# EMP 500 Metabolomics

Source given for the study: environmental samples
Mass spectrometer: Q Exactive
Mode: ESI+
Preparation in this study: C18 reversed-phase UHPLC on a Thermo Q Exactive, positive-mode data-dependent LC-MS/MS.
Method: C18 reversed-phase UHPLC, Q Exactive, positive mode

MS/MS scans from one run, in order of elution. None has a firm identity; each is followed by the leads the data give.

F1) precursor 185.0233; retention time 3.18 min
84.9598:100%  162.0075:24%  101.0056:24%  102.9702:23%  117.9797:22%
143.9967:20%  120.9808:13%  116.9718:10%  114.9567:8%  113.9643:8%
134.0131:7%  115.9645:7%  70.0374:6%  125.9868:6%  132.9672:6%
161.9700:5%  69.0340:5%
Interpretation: Reads as calcium adduct ion (CaC5H9N2O3+). Confidence 0.93.

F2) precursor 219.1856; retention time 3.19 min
219.1868:100% [C14H23N2+ precursor]  81.0449:26% [C4H5N2+]  87.0442:16%  83.0494:13%  81.0699:6% [C6H9+]
172.9533:5%  69.0704:4% [C5H9+]  95.0857:4% [C7H11+]  93.0698:4% [C7H9+]  177.1396:3% [C11H17N2+]
107.0856:3% [C8H11+]  79.0544:2% [C6H7+]  171.9575:2%  121.0652:2%  105.0695:2% [C8H9+]
71.0605:2% [C3H7N2+]  55.0545:2% [C4H7+]
Interpretation: Ion formula probably C14H23N2+. Confidence 0.79.

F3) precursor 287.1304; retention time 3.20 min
227.1101:100% [C12H19O2S+]  185.0995:93% [C10H17OS+]  101.0056:67% [C4H5OS+]  125.0965:9% [C8H13O+]  107.0855:8% [C8H11+]
109.1012:6% [C8H13+]  240.9104:5%  228.1136:5%  153.0911:5% [C9H13O2+]  179.1068:4% [C11H15O2+]
95.0857:4%
Interpretation: C14H23O4S+; most likely C14H22O4S as [M+H]+. No structure assigned. Confidence 0.74.
